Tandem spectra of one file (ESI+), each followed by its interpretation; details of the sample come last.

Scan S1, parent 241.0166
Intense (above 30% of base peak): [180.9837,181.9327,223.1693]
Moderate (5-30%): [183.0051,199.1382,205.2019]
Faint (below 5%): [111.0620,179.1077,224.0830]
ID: Likely inorganic or metal-containing ion. This scan alone may not settle the call. Eluted at 86.2 min.

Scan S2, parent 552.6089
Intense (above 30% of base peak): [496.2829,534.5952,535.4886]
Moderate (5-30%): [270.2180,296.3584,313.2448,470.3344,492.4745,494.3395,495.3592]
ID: Best ion formula, uncertain: C37H78NO+. This scan alone may not settle the call. Eluted at 86.7 min.

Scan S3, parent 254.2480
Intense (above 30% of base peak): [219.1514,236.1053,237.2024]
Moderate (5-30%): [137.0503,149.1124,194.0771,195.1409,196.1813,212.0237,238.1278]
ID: The ion is C16H32NO+. This scan alone may not settle the call. Much of the strong signal is not assigned to this ion. Eluted at 89.8 min.

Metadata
Sample origin: Homo sapiens
MS platform: LTQ Orbitrap Velos
Method: lipidomics, positive mode
Time: 12 hours
Material: Calu-3 2B4 cells
Treatment: mock infection
Dataset: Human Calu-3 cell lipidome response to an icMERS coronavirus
